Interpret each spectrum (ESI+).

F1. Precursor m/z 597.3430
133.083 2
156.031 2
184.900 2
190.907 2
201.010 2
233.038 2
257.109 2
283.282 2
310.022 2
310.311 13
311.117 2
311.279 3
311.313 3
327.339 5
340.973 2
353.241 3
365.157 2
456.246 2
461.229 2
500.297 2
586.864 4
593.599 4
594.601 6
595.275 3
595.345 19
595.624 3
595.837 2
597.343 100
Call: Tentative composition C30H54KO9+. This ion alone may not settle the call. It comes off at 12.9 min.

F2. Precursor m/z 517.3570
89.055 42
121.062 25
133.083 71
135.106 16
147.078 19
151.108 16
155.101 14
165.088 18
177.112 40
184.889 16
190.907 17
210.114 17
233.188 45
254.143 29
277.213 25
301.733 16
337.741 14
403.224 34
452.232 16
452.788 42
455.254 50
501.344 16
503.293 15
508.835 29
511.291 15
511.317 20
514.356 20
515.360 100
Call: Tentative composition C31H49O6+. This scan alone may not settle the call. Some main peaks are unassigned, so the spectrum may be mixed. It comes off at 12.9 min.

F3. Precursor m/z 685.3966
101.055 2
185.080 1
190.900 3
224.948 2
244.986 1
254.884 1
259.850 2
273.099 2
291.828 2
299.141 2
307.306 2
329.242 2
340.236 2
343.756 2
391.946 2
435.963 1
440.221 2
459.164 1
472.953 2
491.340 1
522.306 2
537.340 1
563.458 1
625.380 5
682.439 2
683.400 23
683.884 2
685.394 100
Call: The ion is C34H62KO11+. This ion alone may not settle the call. It comes off at 12.9 min.

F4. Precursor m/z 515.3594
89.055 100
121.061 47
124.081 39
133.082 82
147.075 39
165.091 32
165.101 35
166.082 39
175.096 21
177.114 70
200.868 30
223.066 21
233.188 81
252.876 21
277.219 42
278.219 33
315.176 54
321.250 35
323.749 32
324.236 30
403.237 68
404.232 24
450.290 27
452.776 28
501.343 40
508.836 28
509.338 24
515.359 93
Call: Tentative composition C28H51O8+. This scan alone may not settle the call. Some main peaks are unassigned, so the spectrum may be mixed. It comes off at 12.9 min.

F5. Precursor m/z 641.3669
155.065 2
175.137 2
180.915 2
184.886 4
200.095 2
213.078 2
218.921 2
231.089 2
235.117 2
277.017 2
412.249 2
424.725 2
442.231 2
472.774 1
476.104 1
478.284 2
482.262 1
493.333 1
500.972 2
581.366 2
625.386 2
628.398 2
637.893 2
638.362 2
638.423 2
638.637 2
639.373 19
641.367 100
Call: The ion is C32H58KO10+. This ion alone may not settle the call. It comes off at 12.9 min.

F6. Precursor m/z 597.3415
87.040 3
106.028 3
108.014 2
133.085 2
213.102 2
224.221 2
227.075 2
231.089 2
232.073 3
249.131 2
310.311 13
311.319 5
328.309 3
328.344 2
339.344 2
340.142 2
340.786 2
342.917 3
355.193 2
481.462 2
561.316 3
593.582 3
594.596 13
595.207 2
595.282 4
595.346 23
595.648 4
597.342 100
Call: The ion is C30H54KO9+. This ion alone may not settle the call. It comes off at 12.9 min.

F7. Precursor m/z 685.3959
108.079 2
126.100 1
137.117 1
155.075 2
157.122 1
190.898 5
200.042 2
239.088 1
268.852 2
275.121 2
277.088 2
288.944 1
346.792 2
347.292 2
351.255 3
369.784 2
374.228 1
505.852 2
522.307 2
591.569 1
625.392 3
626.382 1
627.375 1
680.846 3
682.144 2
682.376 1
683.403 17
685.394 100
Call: The ion is C34H62KO11+. This ion alone may not settle the call. It comes off at 12.9 min.

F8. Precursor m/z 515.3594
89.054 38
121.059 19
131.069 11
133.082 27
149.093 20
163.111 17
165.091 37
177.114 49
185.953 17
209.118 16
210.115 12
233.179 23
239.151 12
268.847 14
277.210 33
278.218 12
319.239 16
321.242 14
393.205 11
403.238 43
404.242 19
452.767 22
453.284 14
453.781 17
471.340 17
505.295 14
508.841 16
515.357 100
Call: Tentative composition C28H51O8+. This scan alone may not settle the call. Some main peaks are unassigned, so the spectrum may be mixed. It comes off at 12.9 min.

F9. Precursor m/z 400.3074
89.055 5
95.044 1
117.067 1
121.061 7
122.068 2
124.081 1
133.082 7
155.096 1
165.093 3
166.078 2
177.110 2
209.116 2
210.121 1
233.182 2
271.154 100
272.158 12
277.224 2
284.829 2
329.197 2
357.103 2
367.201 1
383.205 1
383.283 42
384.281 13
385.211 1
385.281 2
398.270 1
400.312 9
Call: Tentatively Triton X-45(n=4), CC(C)(C)CC(C)(C)c1ccc(OCCOCCOCCOCCO)cc1 (C22H38O5, [M+NH4]+). Likely class: Benzene and substituted derivatives. This scan alone may not settle the call. Confidence 0.52. It comes off at 12.9 min.
Fragment ions: 271.154 C14H23O5+
Possible structures for C22H38O5 [M+NH4]+ (probability): Triton X-45(n=4), CC(C)(C)CC(C)(C)c1ccc(OCCOCCOCCOCCO)cc1 52%; not listed 48%

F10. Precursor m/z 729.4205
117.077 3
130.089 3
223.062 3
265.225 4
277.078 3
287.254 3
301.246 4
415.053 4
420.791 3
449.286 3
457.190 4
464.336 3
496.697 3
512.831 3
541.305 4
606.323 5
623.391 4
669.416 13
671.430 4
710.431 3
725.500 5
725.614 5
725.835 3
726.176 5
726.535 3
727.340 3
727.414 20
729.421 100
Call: Tentative composition C39H62NaO11+. This scan alone may not settle the call. It comes off at 13.0 min.

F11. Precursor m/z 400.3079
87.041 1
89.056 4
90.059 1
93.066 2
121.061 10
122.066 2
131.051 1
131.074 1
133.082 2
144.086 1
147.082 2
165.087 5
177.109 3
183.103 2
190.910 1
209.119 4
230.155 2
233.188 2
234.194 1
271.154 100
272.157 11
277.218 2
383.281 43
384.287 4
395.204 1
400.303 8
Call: Tentatively Triton X-45(n=4), CC(C)(C)CC(C)(C)c1ccc(OCCOCCOCCOCCO)cc1 (C22H38O5, [M+NH4]+). Likely class: Benzene and substituted derivatives. This scan alone may not settle the call. Confidence 0.52. It comes off at 13.0 min.
Fragment ions: 271.154 C14H23O5+; 383.281 C22H39O5+ loss of NH3; 400.303 C22H42NO5+ (precursor)
Possible structures for C22H38O5 [M+NH4]+ (probability): Triton X-45(n=4), CC(C)(C)CC(C)(C)c1ccc(OCCOCCOCCOCCO)cc1 52%; not listed 48%

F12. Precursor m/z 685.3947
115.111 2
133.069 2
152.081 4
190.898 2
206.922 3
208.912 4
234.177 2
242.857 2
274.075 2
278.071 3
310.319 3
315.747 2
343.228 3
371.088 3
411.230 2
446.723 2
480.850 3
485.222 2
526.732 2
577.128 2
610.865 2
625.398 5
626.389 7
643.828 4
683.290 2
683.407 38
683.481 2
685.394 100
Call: The ion is C34H62KO11+. This ion alone may not settle the call. It comes off at 13.0 min.

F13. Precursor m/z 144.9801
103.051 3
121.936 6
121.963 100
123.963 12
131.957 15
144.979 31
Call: Reads as inorganic or metal-containing ion. This scan alone may not settle the call. Confidence 0.58. It comes off at 13.0 min.

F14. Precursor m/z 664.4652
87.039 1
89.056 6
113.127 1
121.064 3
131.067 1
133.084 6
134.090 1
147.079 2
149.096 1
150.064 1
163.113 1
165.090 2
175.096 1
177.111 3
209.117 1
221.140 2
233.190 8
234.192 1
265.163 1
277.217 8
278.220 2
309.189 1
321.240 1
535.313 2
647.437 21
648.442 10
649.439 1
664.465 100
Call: Tentatively Oxtoxynol-10, CC(C)(C)CC(C)(C)c1ccc(OCCOCCOCCOCCOCCOCCOCCOCCOCCOCCO)cc1 (C34H62O11, [M+NH4]+). Likely class: Benzene and substituted derivatives. Confidence 0.61. It comes off at 13.0 min.
Fragment ions: 121.064 C8H9O+; 133.084 C6H13O3+; 147.079 C10H11O+; 165.090 C10H13O2+; 177.111 C8H17O4+; 233.190 C16H25O+; 277.217 C18H29O2+; 321.240 C20H33O3+; 535.313 C26H47O11+; 647.437 C34H63O11+ loss of NH3; 664.465 C34H66NO11+ (precursor)
Possible structures for C34H62O11 [M+NH4]+ (probability): Oxtoxynol-10, CC(C)(C)CC(C)(C)c1ccc(OCCOCCOCCOCCOCCOCCOCCOCCOCCOCCO)cc1 61%; CCCCCCCCc1ccc(OCCOCCOCCOCCOCCOCCOCCOCCOCCOCCO)cc1 10%; CCCCCC(C)(C)c1ccc(OCCOCCOCCOCCOCCOCCOCCOCCOCCOCCO)cc1 4%; not listed 25%

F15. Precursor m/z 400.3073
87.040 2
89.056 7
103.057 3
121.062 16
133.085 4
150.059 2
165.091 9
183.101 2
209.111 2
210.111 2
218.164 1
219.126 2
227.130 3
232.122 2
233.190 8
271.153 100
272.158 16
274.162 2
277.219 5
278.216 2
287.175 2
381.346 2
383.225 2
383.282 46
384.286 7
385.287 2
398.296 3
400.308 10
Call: Tentatively Triton X-45(n=4), CC(C)(C)CC(C)(C)c1ccc(OCCOCCOCCOCCO)cc1 (C22H38O5, [M+NH4]+). Likely class: Benzene and substituted derivatives. This scan alone may not settle the call. Confidence 0.65. It comes off at 13.0 min.
Fragment ions: 165.091 C10H13O2+; 271.153 C14H23O5+; 400.308 C22H42NO5+ (precursor)
Possible structures for C22H38O5 [M+NH4]+ (probability): Triton X-45(n=4), CC(C)(C)CC(C)(C)c1ccc(OCCOCCOCCOCCO)cc1 65%; not listed 35%

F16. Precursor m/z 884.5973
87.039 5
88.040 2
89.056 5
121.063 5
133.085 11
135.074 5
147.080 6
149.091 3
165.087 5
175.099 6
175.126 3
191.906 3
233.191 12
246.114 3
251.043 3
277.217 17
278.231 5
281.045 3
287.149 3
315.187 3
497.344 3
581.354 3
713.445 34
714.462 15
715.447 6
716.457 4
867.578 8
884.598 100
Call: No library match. Formula: undetermined. By mass alone: 149.091 C5H13N2O3+. It comes off at 13.0 min.

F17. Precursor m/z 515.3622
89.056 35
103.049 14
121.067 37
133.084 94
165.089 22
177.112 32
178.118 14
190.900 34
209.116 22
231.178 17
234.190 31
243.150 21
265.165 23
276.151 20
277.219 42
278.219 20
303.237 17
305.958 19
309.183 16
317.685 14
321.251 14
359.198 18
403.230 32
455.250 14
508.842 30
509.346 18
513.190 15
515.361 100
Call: Tentative composition C28H51O8+. This scan alone may not settle the call. Some main peaks are unassigned, so the spectrum may be mixed. It comes off at 13.0 min.

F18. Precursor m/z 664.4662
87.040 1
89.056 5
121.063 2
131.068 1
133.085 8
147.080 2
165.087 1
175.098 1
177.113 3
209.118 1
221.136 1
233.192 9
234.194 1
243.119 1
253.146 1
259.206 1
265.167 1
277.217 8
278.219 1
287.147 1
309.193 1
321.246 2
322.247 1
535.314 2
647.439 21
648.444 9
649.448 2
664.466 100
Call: Tentatively Oxtoxynol-10, CC(C)(C)CC(C)(C)c1ccc(OCCOCCOCCOCCOCCOCCOCCOCCOCCOCCO)cc1 (C34H62O11, [M+NH4]+). Likely class: Benzene and substituted derivatives. Confidence 0.61. It comes off at 13.0 min.
Fragment ions: 121.063 C8H9O+; 133.085 C6H13O3+; 147.080 C10H11O+; 177.113 C8H17O4+; 221.136 C10H21O5+; 277.217 C18H29O2+; 535.314 C26H47O11+; 647.439 C34H63O11+ loss of NH3; 664.466 C34H66NO11+ (precursor)
Possible structures for C34H62O11 [M+NH4]+ (probability): Oxtoxynol-10, CC(C)(C)CC(C)(C)c1ccc(OCCOCCOCCOCCOCCOCCOCCOCCOCCOCCO)cc1 61%; CCCCCCCCc1ccc(OCCOCCOCCOCCOCCOCCOCCOCCOCCOCCO)cc1 10%; CCCCCC(C)(C)c1ccc(OCCOCCOCCOCCOCCOCCOCCOCCOCCOCCO)cc1 4%; not listed 25%

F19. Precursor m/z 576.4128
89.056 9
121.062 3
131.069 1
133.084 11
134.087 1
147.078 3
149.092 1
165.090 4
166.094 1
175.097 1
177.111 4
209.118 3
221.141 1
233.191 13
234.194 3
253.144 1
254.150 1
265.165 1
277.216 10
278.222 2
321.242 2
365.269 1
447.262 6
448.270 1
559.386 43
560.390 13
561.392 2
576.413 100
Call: [M+NH4]+ of C30H54O9, probably Anapoe-X-114, CC(C)(C)CC(C)(C)c1ccc(OCCOCCOCCOCCOCCOCCOCCOCCO)cc1. Likely class: Benzene and substituted derivatives. Confidence 0.75. It comes off at 13.0 min.
Fragment ions: 147.078 C10H11O+; 165.090 C10H13O2+; 177.111 C8H17O4+ (*CCOCCOCCOCCO); 209.118 C12H17O3+; 233.191 C16H25O+ (*CCOc1ccc(C(C)(C)CC(C)(C)C)cc1); 277.216 C18H29O2+ (*CCOCCOc1ccc(C(C)(C)CC(C)(C)C)cc1); 447.262 C22H39O9+ (*c1ccc(OCCOCCOCCOCCOCCOCCOCCOCCO)cc1); 559.386 C30H55O9+ loss of NH3; 576.413 C30H58NO9+ (precursor)
Possible structures for C30H54O9 [M+NH4]+ (probability): Anapoe-X-114, CC(C)(C)CC(C)(C)c1ccc(OCCOCCOCCOCCOCCOCCOCCOCCO)cc1 75%; CCCCCCCCc1ccc(OCCOCCOCCOCCOCCOCCOCCOCCO)cc1 4%; not listed 21%

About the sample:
Source: Citrus sinensis
Mass spectrometer: maXis 4G
Extract: ethanol (100%)
Material: leaf
Project: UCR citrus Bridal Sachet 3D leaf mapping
Tags: citrus, orange, HLB, greening, leaf
Repository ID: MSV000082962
